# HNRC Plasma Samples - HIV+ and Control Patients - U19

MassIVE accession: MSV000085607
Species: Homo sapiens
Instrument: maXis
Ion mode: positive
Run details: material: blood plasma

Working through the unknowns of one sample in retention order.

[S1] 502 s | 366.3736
80.949;4%, 102.092;3%, 284.253;3%, 284.295;100% <C18H38NO+ loss of C6H10>, 285.298;24%, 366.371;28% <C24H48NO+ precursor>
Annotation: [M+H]+ of C24H47NO; probably N-cyclohexyloctadecanamide, CCCCCCCCCCCCCCCCCC(=O)NC1CCCCC1 or a near isomer. Likely class: Fatty Acyls. Estimated probability 0.78.
Chance of each structure for C24H47NO [M+H]+: N-cyclohexyloctadecanamide, CCCCCCCCCCCCCCCCCC(=O)NC1CCCCC1: 78%; not listed: 22%

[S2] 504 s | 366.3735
88.075;5% <C4H10NO+>, 284.294;100% <C18H38NO+ loss of C6H10>, 285.297;12%, 366.373;20% <C24H48NO+ precursor>
Annotation: Tentatively N-cyclohexyloctadecanamide, CCCCCCCCCCCCCCCCCC(=O)NC1CCCCC1 or a related isomer (C24H47NO, [M+H]+). Estimated probability 0.66.
Chance of each structure for C24H47NO [M+H]+: N-cyclohexyloctadecanamide, CCCCCCCCCCCCCCCCCC(=O)NC1CCCCC1: 66%; not listed: 34%

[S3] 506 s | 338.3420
69.071;36% <C5H9+>, 71.086;13% <C5H11+>, 81.071;48% <C6H9+>, 83.086;80% <C6H11+>, 85.101;17% <C6H13+>, 86.060;16% <C4H8NO+>, 93.069;40% <C7H9+>, 95.085;64% <C7H11+>, 97.065;29% <C6H9O+>, 97.101;100% <C7H13+>, 100.076;41% <C5H10NO+>, 107.086;38% <C8H11+>, 109.101;30% <C8H13+>, 111.081;34% <C7H11O+>, 111.117;34% <C8H15+>, 114.092;49% <C6H12NO+>, 121.101;68% <C9H13+>, 122.103;17%, 123.118;15% <C9H15+>, 125.095;39% <C8H13O+>, 128.107;26% <C7H14NO+>, 135.117;78% <C10H15+>, 139.113;28%, 142.123;22% <C8H16NO+>, 149.131;61%, 153.129;22%, 156.139;19% <C9H18NO+>, 163.148;45% <C12H19+>, 170.152;15%, 184.172;12%, 212.201;17% <C13H26NO+>, 296.334;16%, 303.304;32% <C22H39+ loss of H2O + NH3>, 320.331;13% <C22H42N+ loss of H2O>, 321.313;32%, 338.342;77% <C22H44NO+ precursor>
Annotation: C22H44NO+; most likely C22H43NO as [M+H]+. No structure assigned. Estimated probability 0.96.

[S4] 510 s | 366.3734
69.071;8%, 83.085;16% <C6H11+>, 88.077;4%, 97.101;14% <C7H13+>, 98.069;4%, 100.076;8% <C5H10NO+>, 100.110;4%, 107.085;7% <C8H11+>, 111.080;6% <C7H11O+>, 116.106;8% <C6H14NO+>, 121.102;8%, 125.097;7%, 135.117;10% <C10H15+>, 139.109;7%, 149.131;5%, 170.154;5% <C10H20NO+>, 170.192;4%, 195.171;4%, 282.273;5%, 284.295;100% <C18H38NO+ loss of C6H10>, 285.297;23%, 325.363;4%, 331.332;6%, 366.374;52% <C24H48NO+ precursor>
Annotation: C24H48NO+; most likely C24H47NO as [M+H]+. No structure assigned. Estimated probability 0.78.

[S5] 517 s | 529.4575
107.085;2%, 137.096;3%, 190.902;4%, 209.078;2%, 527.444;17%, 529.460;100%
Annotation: By mass alone: 137.096 C9H13O+, 107.085 C8H11+. Tentative formulas, best first: C30H61N2O5+ 0.23. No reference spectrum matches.

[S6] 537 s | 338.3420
69.071;55% <C5H9+>, 79.055;50% <C6H7+>, 81.070;40% <C6H9+>, 83.051;17%, 83.086;81% <C6H11+>, 86.060;17% <C4H8NO+>, 93.069;47% <C7H9+>, 95.085;55% <C7H11+>, 97.065;63% <C6H9O+>, 97.102;70% <C7H13+>, 100.076;63% <C5H10NO+>, 107.087;50%, 109.101;38% <C8H13+>, 111.080;52% <C7H11O+>, 111.116;31% <C8H15+>, 114.091;51% <C6H12NO+>, 121.101;81% <C9H13+>, 123.117;25% <C9H15+>, 125.095;45%, 128.107;28% <C7H14NO+>, 135.116;100% <C10H15+>, 139.112;46% <C9H15O+>, 142.123;19% <C8H16NO+>, 149.132;75% <C11H17+>, 153.129;22%, 156.139;18% <C9H18NO+>, 163.148;45% <C12H19+>, 170.154;17% <C10H20NO+>, 191.179;18%, 226.219;19%, 240.232;21% <C15H30NO+ loss of C7H14>, 296.330;33% <C20H42N+ loss of C2H2O>, 303.304;47% <C22H39+ loss of H2O + NH3>, 304.307;21%, 321.314;43% <C22H41O+ loss of NH3>, 338.341;52% <C22H44NO+ precursor>
Annotation: Tentatively the lipid FA 22:1 amide (C22H43NO, [M+H]+). Estimated probability 0.97.

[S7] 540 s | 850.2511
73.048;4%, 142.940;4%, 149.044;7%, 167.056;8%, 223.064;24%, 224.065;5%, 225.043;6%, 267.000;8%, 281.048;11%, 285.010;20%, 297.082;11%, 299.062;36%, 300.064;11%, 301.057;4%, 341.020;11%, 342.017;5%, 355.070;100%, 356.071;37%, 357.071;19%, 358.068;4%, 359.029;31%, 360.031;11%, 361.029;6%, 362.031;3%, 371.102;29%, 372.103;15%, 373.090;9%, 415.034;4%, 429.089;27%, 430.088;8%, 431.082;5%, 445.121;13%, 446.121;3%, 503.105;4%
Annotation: By mass alone: 167.056 C6H7N4O2+, 149.044 C5H9O5+. Formula: undetermined. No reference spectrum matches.

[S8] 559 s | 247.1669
80.947;5%, 107.063;4%, 124.087;100% <C6H10N3+>, 125.093;12%, 148.088;25% <C8H10N3+ loss of C4H9N3>
Annotation: Ion formula probably C12H19N6+. The call may need more than this one scan. Estimated probability 0.52.

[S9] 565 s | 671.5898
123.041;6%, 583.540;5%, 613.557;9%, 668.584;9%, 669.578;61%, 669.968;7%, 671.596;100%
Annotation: Reads as inorganic or metal-containing ion. Estimated probability 0.80.

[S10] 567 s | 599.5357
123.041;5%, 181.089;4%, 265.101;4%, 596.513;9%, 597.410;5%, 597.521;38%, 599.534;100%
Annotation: Tentative formulas, best first: C35H71N2O5+ 0.14. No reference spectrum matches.

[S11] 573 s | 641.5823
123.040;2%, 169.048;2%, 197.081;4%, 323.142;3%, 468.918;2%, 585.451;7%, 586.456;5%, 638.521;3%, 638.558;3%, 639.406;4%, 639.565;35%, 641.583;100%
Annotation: Tentative formulas, best first: C38H77N2O5+ 0.25. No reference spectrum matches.

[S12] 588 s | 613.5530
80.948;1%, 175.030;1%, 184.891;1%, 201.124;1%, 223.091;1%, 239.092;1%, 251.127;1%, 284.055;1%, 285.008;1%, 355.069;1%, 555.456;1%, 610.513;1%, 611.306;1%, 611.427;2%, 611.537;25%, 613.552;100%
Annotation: Tentative formulas, best first: C36H73N2O5+ 0.21. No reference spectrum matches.

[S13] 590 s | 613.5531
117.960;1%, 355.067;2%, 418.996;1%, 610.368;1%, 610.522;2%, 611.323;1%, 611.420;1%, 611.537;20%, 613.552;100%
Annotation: Tentative formulas, best first: C36H73N2O5+ 0.16; C41H73O3+ 0.13. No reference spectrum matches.

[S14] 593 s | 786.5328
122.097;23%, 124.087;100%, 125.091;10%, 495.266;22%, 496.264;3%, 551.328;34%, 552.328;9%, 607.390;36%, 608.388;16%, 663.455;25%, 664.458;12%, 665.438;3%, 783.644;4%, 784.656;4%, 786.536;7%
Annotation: By mass alone: 124.087 C6H10N3+, 122.097 C8H12N+. Formula: undetermined. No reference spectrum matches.

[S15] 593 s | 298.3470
158.191;9% <C10H24N+>, 184.205;5%, 186.222;42% <C12H28N+>, 187.225;4%, 298.346;100% <C20H44N+ precursor>
Annotation: Tentatively Octyl-decyl-dimethylammonium, CCCCCCCCCC[N+](C)(C)CCCCCCCC or a related isomer (C20H44N, [M]+). Estimated probability 0.51.
Chance of each structure for C20H44N [M]+: Octyl-decyl-dimethylammonium, CCCCCCCCCC[N+](C)(C)CCCCCCCC: 25%; not listed: 75%
